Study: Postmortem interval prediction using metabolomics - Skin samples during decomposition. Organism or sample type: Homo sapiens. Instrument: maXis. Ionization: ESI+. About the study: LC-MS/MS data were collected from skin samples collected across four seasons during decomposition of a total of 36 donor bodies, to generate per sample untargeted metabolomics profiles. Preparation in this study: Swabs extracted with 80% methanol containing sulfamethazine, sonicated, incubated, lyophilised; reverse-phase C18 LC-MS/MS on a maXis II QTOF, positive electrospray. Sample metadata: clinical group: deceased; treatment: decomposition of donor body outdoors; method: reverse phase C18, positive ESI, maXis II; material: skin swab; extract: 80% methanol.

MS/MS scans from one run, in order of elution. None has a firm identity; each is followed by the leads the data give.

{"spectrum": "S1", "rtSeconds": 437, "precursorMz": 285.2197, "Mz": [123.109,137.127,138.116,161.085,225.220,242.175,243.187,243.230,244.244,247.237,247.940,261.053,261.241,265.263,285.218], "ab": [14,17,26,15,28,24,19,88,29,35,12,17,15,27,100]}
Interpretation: The ion is C18H30NaO+. Another ion of the same compound would help confirm this. Much of the strong signal is not assigned to this ion.

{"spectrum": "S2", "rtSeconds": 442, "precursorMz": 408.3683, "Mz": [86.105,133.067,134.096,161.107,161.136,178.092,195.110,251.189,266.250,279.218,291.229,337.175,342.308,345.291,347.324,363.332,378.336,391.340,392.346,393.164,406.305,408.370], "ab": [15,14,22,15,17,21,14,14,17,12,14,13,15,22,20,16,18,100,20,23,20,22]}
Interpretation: Tentative composition C22H50NO5+. Another ion of the same compound would help confirm this. Much of the strong signal is not assigned to this ion.

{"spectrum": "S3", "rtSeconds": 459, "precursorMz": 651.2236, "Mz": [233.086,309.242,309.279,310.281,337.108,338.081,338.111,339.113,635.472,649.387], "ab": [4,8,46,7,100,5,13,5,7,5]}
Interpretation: Tentative composition C36H36NaO10+. A better scan would help confirm this.

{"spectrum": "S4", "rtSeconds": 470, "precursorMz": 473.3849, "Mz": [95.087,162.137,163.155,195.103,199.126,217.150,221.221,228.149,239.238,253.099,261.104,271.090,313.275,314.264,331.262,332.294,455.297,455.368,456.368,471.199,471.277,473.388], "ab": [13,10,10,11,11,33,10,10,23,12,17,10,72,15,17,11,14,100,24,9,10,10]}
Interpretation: The ion is C27H53O6+. A better scan would help confirm this.

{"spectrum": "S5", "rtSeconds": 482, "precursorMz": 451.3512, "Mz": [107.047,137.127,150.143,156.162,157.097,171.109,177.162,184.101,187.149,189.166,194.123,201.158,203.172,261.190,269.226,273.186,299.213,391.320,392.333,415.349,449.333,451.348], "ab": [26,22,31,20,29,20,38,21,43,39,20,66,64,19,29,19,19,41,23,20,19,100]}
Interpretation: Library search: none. Formula: undetermined.

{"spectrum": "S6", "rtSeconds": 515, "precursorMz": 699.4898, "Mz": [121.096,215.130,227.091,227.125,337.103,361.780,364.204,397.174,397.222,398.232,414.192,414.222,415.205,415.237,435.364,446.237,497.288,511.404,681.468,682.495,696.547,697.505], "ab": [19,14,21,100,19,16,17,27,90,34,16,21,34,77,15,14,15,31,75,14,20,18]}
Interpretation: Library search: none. Ranked ion formulas (unconfirmed): C36H67N4O9+, score 0.19. Low-mass fragments fit 121.096 C4H13N2O2+.

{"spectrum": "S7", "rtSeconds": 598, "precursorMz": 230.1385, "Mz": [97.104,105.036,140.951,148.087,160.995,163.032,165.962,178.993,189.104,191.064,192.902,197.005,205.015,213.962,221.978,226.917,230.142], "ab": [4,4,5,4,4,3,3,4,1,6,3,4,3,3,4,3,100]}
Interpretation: Tentative composition C12H16N5+. Another ion of the same compound would help confirm this.
